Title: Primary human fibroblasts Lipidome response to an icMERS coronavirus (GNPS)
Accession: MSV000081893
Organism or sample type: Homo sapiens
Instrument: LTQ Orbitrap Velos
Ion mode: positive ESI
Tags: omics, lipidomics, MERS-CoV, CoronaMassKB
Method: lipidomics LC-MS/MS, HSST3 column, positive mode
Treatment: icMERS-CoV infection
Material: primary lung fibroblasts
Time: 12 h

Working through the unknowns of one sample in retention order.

{"SpectrumId": 1, "ParentMz": 240.2321, "ChargeState": "1+", "RtSec": 1266, "msms": [[100.112,109,"C6H14N+"],[123.116,6,"C9H15+"],[141.127,13,"C9H17O+ (loss of C6H13N)"],[164.143,9],[181.169,101],[240.231,1000,"C15H30NO+ precursor"]]}
Call: Best ion formula, uncertain: C15H30NO+. (p = 0.64)

{"SpectrumId": 2, "ParentMz": 279.1591, "ChargeState": "1+", "RtSec": 1271, "msms": [[95.085,90,"C7H11+"],[109.101,100,"C8H13+"],[123.117,56,"C9H15+"],[135.116,42,"C10H15+"],[149.023,1000,"C8H5O3+"],[166.086,41],[261.221,76]]}
Call: Likely formula C16H22O4 ([M+H]+, ion C16H23O4+). (p = 0.96).
Chance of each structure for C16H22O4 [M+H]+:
- 0.20 Dibutyl phthalate, CCCCOC(=O)c1ccccc1C(=O)OCCCC
- 0.11 Diisobutyl phthalate, CC(C)COC(=O)c1ccccc1C(=O)OCC(C)C
- 0.06 MEHP, CCCCC(CC)COC(=O)c1ccccc1C(=O)O
- 0.04 Octyl hydrogen phthalate, CCCCCCCCOC(=O)c1ccccc1C(=O)O
- 0.59 other

{"SpectrumId": 3, "ParentMz": 870.4568, "ChargeState": "1+", "RtSec": 1272, "msms": [[107.049,58,"C7H7O+"],[133.064,146,"C9H9O+"],[135.080,1000,"C9H11O+"],[173.095,206,"C12H13O+"],[191.106,83,"C12H15O2+"],[285.147,490,"C18H21O3+"],[307.262,67,"C20H35O2+"],[325.179,616,"C21H25O3+"],[457.236,56,"C30H33O4+"],[569.288,250,"C36H41O6+"],[609.319,204,"C39H45O6+"],[853.428,50,"C54H61O9+ (loss of NH3)"]]}
Call: Likely formula C54H60O9 ([M+NH4]+, ion C54H64NO9+). Class: Benzene and substituted derivatives. (p = 0.82).
Chance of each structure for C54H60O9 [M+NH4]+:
- 0.16 CC1(C)c2ccc(cc2)OCC(O)COc2ccc(cc2)C(C)(C)c2ccc(cc2)OCC(O)COc2ccc(cc2)C(C)(C)c2ccc(cc2)OCC(O)COc2ccc1cc2
- 0.06 CC(C)(c1ccc(O)cc1)c1ccc(OCC(O)COc2ccc(C(C)(C)c3ccc(OCC(O)COc4ccc(C(C)(C)c5ccc(OCC6CO6)cc5)cc4)cc3)cc2)cc1 (in silico)
- 0.03 C=C(C)c1ccccc1OCC(O)COc1ccc(C(C)(C)c2ccc(OCC(O)COc3ccc(C(C)(C)c4ccc(OCC(O)COc5ccccc5)cc4)cc3)cc2)cc1 (in silico)
- 0.75 other

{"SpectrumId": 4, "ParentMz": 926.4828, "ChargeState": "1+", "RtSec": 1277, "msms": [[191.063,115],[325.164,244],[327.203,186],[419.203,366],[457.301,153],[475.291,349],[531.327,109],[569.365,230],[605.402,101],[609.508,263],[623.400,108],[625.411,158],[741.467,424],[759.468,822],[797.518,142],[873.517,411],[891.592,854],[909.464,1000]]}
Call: The ion is C57H68NO10+. A better scan would help confirm this.

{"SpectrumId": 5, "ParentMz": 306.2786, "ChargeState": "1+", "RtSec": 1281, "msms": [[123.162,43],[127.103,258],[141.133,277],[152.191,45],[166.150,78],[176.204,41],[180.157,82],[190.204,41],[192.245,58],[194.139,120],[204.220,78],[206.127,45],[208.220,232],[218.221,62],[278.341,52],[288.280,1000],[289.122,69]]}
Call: Best ion formula, uncertain: C20H36NO+. Much of the strong signal is not assigned to this ion.

{"SpectrumId": 6, "ParentMz": 255.2315, "ChargeState": "1+", "RtSec": 1286, "msms": [[95.085,34,"C7H11+"],[97.101,20,"C7H13+"],[100.112,57],[101.115,8],[107.085,9,"C8H11+"],[109.101,23,"C8H13+"],[111.080,8,"C7H11O+"],[111.116,11,"C8H15+"],[121.101,12,"C9H13+"],[123.116,16,"C9H15+"],[135.116,10,"C10H15+"],[137.132,8,"C10H17+"],[149.132,12],[195.137,11],[195.185,9],[219.210,11,"C16H27+ (loss of 2 H2O)"],[227.105,9],[255.231,1000,"C16H31O2+ precursor"]]}
Call: The ion is C16H31O2+. (p = 1.00)

{"SpectrumId": 7, "ParentMz": 482.3602, "ChargeState": "1+", "RtSec": 1293, "msms": [[104.107,1000,"C5H14NO+"],[133.085,49],[184.073,193,"C5H15NO4P+"],[482.358,437,"C24H53NO6P+ precursor"]]}
Call: Tentatively the lipid LPC O-16:0 (C24H52NO6P, [M+H]+). (p = 0.67)

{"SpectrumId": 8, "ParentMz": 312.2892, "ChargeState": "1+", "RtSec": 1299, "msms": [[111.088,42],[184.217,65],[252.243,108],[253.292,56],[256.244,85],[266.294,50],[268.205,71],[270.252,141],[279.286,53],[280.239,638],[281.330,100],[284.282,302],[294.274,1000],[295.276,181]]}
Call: Best ion formula, uncertain: C19H38NO2+.

{"SpectrumId": 9, "ParentMz": 490.4581, "ChargeState": "1+", "RtSec": 1305, "msms": [[140.180,55],[239.206,59],[351.374,1000,"C23H47N2+"],[352.319,66,"C18H38N7+"],[371.334,114],[377.427,108],[378.393,620],[472.508,144],[473.400,166]]}
Call: Likely formula C28H55N7 ([M+H]+, ion C28H56N7+). A better scan would help confirm this. (p = 0.89)

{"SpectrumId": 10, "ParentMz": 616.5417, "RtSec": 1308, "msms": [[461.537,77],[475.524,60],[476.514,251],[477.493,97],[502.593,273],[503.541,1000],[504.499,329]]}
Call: Likely inorganic or metal-containing ion. (p = 0.80)

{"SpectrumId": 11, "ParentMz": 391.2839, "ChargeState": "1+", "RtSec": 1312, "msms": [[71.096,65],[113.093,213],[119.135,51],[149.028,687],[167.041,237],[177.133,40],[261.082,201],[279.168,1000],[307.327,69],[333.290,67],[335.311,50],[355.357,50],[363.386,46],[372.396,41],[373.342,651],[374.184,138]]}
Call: Best ion formula, uncertain: C24H39O4+. Much of the strong signal is not assigned to this ion.

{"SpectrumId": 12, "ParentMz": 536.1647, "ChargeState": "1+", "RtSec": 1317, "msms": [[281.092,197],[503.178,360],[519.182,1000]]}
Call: Likely siloxane background ion. A better scan would help confirm this. (p = 0.93)

{"SpectrumId": 13, "ParentMz": 626.4045, "ChargeState": "1+", "RtSec": 1318, "msms": [[341.224,403,"C26H29+"],[553.352,178,"C34H49O6+ (loss of C3H7NO)"],[609.375,1000,"C37H53O7+ (loss of NH3)"]]}
Call: Likely formula C37H52O7 ([M+NH4]+, ion C37H56NO7+). A better scan would help confirm this. (p = 0.89)

{"SpectrumId": 14, "ParentMz": 614.5346, "ChargeState": "1+", "RtSec": 1325, "msms": [[460.471,105],[475.449,326],[501.463,81,"C34H61O2+"],[502.483,1000,"C30H64NO4+"]]}
Call: Best ion formula, uncertain: C36H72NO6+. A better scan would help confirm this. (p = 0.70)

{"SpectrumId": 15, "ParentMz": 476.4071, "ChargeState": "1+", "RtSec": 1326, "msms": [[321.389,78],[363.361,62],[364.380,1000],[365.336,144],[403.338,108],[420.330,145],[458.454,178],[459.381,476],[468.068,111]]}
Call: Neutral losses: NH3 to 459.381.

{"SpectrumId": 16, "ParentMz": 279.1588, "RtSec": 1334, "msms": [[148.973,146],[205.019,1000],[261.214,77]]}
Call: The ion is C16H23O4+. A better scan would help confirm this. Much of the strong signal is not assigned to this ion.

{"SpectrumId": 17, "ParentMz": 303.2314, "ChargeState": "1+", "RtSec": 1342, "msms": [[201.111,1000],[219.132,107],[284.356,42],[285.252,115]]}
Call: Best ion formula, uncertain: C20H31O2+. A better scan would help confirm this. Much of the strong signal is not assigned to this ion.

{"SpectrumId": 18, "ParentMz": 351.3228, "ChargeState": "1+", "RtSec": 1343, "msms": [[127.072,167],[239.197,318,"C11H23N6+"],[351.322,1000,"C19H39N6+ precursor"]]}
Call: Likely formula C19H38N6 ([M+H]+, ion C19H39N6+). (p = 0.80).
Chance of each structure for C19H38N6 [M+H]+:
- 0.18 CC(C)(C)CC(C)(C)Nc1nc(N)nc(NC(C)(C)CC(C)(C)C)n1 (in silico)
- 0.82 other

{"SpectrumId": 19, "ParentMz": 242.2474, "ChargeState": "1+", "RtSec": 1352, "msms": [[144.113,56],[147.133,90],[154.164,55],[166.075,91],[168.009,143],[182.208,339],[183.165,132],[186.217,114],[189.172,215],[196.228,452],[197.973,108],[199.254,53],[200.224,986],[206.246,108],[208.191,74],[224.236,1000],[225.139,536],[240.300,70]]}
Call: Likely formula C15H31NO ([M+H]+, ion C15H32NO+).

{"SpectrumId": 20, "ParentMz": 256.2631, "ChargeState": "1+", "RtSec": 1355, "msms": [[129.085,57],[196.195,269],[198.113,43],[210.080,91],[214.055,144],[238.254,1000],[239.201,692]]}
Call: Likely formula C16H33NO ([M+H]+, ion C16H34NO+).

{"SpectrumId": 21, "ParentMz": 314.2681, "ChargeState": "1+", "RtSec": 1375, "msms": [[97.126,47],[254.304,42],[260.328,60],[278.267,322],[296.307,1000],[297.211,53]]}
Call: Best ion formula, uncertain: C18H36NO3+. Much of the strong signal is not assigned to this ion.

{"SpectrumId": 22, "ParentMz": 637.3040, "ChargeState": "1+", "RtSec": 1375, "msms": [[337.023,66],[393.085,155,"C15H23O8P2+"],[469.116,43,"C21H27O8P2+"],[525.179,398,"C25H35O8P2+"],[581.240,1000,"C29H43O8P2+ (loss of C4H8)"],[637.303,140,"C33H51O8P2+ precursor"]]}
Call: Best ion formula, uncertain: C33H51O8P2+. This ion alone may not settle the call. (p = 0.63)

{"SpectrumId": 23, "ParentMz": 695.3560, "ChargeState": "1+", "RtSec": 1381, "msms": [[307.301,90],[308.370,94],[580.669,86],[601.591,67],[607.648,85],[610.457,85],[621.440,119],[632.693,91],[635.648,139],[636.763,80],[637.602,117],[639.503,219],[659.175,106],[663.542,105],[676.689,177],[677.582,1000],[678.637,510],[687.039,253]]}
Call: Best ion formula, uncertain: C35H57N2O8P2+. This ion alone may not settle the call. Much of the strong signal is not assigned to this ion.

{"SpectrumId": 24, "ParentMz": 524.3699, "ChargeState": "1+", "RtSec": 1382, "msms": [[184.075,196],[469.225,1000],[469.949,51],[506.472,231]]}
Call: The ion is C26H55NO7P+. Much of the strong signal is not assigned to this ion.

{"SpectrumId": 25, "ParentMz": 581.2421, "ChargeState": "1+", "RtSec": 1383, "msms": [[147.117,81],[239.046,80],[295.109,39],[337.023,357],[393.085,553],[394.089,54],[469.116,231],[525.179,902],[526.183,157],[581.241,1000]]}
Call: Neutral losses: C4H8 to 525.179. Fragments with one fitting formula: 147.117 C11H15+.
